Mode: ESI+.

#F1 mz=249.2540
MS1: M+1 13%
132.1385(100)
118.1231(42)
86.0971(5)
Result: By mass alone: 132.1385 C7H18NO+, 118.1231 C6H16NO+. Formula: undetermined. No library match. Elutes at 269 s. Collision energy 30.

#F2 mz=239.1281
102.1282(100)
123.0807(70) [C8H11O+ (loss of C5H8O3)]
121.1015(39) [C9H13+ (loss of C4H6O4)]
92.1028(34)
111.0448(33) [C6H7O2+ (loss of C7H12O2)]
107.0857(28) [C8H11+ (loss of C5H8O4)]
113.0600(25) [C6H9O2+ (loss of C7H10O2)]
181.0861(22) [C10H13O3+ (loss of C3H6O)]
52.9755(21)
123.9580(21)
81.0706(19) [C6H9+ (loss of C7H10O4)]
65.9532(18)
Result: The ion is C13H19O4+. Possibly formed in the source. The spectrum may be mixed. Elutes at 270 s. Collision energy 30.

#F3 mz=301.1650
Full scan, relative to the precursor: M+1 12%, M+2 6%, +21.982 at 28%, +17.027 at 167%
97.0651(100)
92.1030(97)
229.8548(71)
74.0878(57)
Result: Tentative composition C15H25O6+. This ion alone may not settle the call. Much of the strong signal is not assigned to this ion. Elutes at 270 s. Collision energy 30.

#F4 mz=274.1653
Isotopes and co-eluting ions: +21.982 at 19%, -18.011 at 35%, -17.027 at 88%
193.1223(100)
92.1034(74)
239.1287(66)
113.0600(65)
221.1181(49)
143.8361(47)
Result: The ion is C13H24NO5+. This scan alone may not settle the call. Elutes at 270 s. Collision energy 30.

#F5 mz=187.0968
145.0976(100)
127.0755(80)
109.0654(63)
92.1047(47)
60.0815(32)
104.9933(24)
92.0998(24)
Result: The ion is C9H15O4+. This ion alone may not settle the call. Much of the strong signal is not assigned to this ion. The spectrum may be mixed. Elutes at 270 s. Collision energy 30.

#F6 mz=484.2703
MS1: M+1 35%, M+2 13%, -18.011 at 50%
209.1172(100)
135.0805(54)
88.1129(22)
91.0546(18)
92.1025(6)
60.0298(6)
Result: The ion is C28H38NO6+. Elutes at 271 s. Collision energy 30.

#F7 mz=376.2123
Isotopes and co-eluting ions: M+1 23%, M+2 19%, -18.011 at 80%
191.1069(100) [C12H15O2+ from *C(C)(C)c1ccc(OCC2CO2)cc1]
135.0807(80) [C9H11O+]
209.1173(59)
161.0961(15) [C11H13O+]
92.1036(10)
97.0658(6) [C6H9O+]
99.0443(5) [C5H7O2+]
95.0272(5)
194.0864(5)
Result: Likely Bisphenol A (2,3-dihydroxypropyl) glycidyl ether, CC(C)(c1ccc(OCC(O)CO)cc1)c1ccc(OCC2CO2)cc1 (C21H26O5, [M+NH4]+). Elutes at 272 s. Collision energy 30.
Chance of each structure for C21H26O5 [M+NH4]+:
Bisphenol A (2,3-dihydroxypropyl) glycidyl ether, CC(C)(c1ccc(OCC(O)CO)cc1)c1ccc(OCC2CO2)cc1, p=0.88
none of these, p=0.12

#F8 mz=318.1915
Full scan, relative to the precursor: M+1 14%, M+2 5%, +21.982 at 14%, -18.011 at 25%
99.0447(100) [C5H7O2+]
181.9649(47)
123.0807(47) [C8H11O+ (loss of C7H17NO5)]
312.2061(46)
61.8916(44)
69.0707(38) [C5H9+]
Result: Tentative composition C15H28NO6+. This scan alone may not settle the call. Elutes at 272 s. Collision energy 30.

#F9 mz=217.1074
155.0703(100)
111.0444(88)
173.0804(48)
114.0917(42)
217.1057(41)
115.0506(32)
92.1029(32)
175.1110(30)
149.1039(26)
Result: Tentative composition C10H17O5+. This scan alone may not settle the call. The spectrum may be mixed. Elutes at 273 s. Collision energy 30.

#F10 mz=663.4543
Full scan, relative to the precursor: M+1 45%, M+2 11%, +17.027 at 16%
495.2671(100) [C30H40O4P+ (loss of C12H24)]
439.2033(46)
551.3307(41) [C34H48O4P+ (loss of C8H16)]
383.1393(15)
92.1010(12)
59.0612(11)
92.1057(11)
255.8613(9)
607.6213(8)
108.1426(8)
58.0517(7)
Result: Likely Tris(2,4-di-tert-butylphenyl)phosphate, CC(C)(C)c1ccc(OP(=O)(Oc2ccc(C(C)(C)C)cc2C(C)(C)C)Oc2ccc(C(C)(C)C)cc2C(C)(C)C)c(C(C)(C)C)c1 or a close isomer (C42H63O4P, [M+H]+). Class: Organic phosphoric acids and derivatives. Elutes at 273 s. Collision energy 30.
Chance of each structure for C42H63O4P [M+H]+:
Tris(2,4-di-tert-butylphenyl)phosphate, CC(C)(C)c1ccc(OP(=O)(Oc2ccc(C(C)(C)C)cc2C(C)(C)C)Oc2ccc(C(C)(C)C)cc2C(C)(C)C)c(C(C)(C)C)c1, p=0.47
none of these, p=0.53

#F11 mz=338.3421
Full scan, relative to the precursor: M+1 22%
338.3421(100) [precursor]
92.1040(90)
97.1019(81) [C7H13+]
83.0863(69) [C6H11+]
69.0706(62) [C5H9+]
95.0862(55) [C7H11+]
109.1018(53) [C8H13+]
114.0918(51) [C6H12NO+]
97.0651(51) [C6H9O+]
303.3052(48) [C22H39+ (loss of H2O + NH3)]
256.2634(47)
57.0710(38) [C4H9+]
263.2834(37)
179.8203(35)
81.0706(35) [C6H9+]
279.9265(34)
Result: Ion C22H44NO+, likely [M+H]+ of C22H43NO; structure open. Elutes at 273 s. Collision energy 30.

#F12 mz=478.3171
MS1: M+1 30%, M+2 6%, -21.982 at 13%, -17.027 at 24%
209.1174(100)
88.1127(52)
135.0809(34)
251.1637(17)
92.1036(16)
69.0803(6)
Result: Tentative composition C27H44NO6+. The call may need more than this one scan. Elutes at 274 s. Collision energy 30.

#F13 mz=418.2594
191.1068(100)
209.1175(50) [C12H17O3+]
135.0806(46) [C9H11O+]
88.1128(25)
117.0549(13) [C5H9O3+]
330.8817(11)
92.1027(10)
393.2504(9)
97.0650(9) [C6H9O+]
Result: The ion is C24H36NO5+. The spectrum may be mixed. Elutes at 274 s. Collision energy 30.

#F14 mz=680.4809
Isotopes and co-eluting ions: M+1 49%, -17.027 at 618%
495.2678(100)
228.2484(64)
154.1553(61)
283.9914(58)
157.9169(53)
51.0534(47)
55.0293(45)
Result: The ion is C42H67NO4P+. This ion alone may not settle the call. Much of the strong signal is not assigned to this ion. Elutes at 274 s. Collision energy 30.

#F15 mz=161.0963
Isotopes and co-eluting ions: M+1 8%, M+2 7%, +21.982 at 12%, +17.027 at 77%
161.0963(100) [precursor]
101.0964(49)
133.1014(48) [C10H13+ (loss of CO)]
119.0858(33) [C9H11+ (loss of C2H2O)]
105.0704(32) [C8H9+ (loss of C3H4O)]
92.1033(31)
143.0853(14)
133.0647(14) [C9H9O+ (loss of C2H4)]
83.0866(13)
112.1403(11)
55.0552(11) [C4H7+ (loss of C7H6O)]
91.0899(9)
Result: The ion is C11H13O+. Elutes at 274 s. Collision energy 30.

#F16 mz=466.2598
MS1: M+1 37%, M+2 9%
191.1072(100) [C12H15O2+]
209.1185(35) [C12H17O3+]
135.0806(35) [C9H11O+]
88.1127(30)
78.8963(15)
140.0116(15) [C6H4O4+•]
238.0289(15)
91.0003(14)
155.1472(13)
Result: The ion is C28H36NO5+. Class: Benzene and substituted derivatives. This scan alone may not settle the call. Elutes at 275 s. Collision energy 30.

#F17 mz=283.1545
123.0809(100) [C8H11O+ (loss of C7H12O4)]
95.0862(91) [C7H11+ (loss of C8H12O5)]
92.1039(62)
174.1095(49)
225.0426(48)
69.0707(43) [C5H9+]
92.8924(41)
Result: Tentative composition C15H23O5+. The spectrum may be mixed. Elutes at 275 s. Collision energy 30.

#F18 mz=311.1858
92.1031(100)
109.1016(72) [C8H13+]
69.0710(56) [C5H9+]
83.0859(51) [C6H11+]
97.0650(50) [C6H9O+]
55.0555(43) [C4H7+]
64.9130(39)
Result: Tentative composition C17H27O5+. This scan alone may not settle the call. The spectrum may be mixed. Elutes at 275 s. Collision energy 30.

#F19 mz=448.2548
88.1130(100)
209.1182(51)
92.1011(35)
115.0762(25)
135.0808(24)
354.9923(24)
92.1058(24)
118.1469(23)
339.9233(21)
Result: By mass alone: 115.0762 C6H11O2+, 88.1130 C5H14N+. Formula: undetermined. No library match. The spectrum may be mixed. Elutes at 275 s. Collision energy 30.

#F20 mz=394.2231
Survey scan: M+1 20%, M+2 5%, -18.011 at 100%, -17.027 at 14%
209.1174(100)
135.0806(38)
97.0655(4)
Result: The ion is C21H32NO6+. This scan alone may not settle the call. Elutes at 276 s. Collision energy 30.

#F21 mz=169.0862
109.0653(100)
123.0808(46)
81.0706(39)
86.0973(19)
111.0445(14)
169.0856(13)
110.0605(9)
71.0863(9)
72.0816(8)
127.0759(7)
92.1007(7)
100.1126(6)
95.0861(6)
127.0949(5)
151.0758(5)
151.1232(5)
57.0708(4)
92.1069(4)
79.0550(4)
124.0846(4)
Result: Neutral losses: CH2O2 to 123.0808, C2H4O2 to 109.0653. By mass alone: 111.0445 C6H7O2+, 109.0653 C7H9O+, 95.0861 C7H11+, 81.0706 C6H9+, 71.0863 C5H11+. Formula: undetermined. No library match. The spectrum may be mixed. Elutes at 276 s. Collision energy 30.

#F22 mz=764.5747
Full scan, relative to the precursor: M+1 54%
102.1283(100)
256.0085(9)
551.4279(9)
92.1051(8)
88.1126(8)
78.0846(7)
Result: By mass alone: 102.1283 C6H16N+, 88.1126 C5H14N+. Formula: undetermined. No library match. Elutes at 276 s. Collision energy 30.

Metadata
Sample origin: Homo sapiens
Mass spectrometer: Thermo Q Exactive Orbitrap
Sample metadata: strain: A375; material: melanoma cells; extract: methanol; method: positive ion mode, C18 reversed phase; chromatography: Reversed phase; Phenomenex Kinetex C18 (30 x 2.1mm,1.7 um)
Title: Ranolazine induced metabolic rewiring improves melanoma responses to targeted therapy and immunotherapy - lipidomics
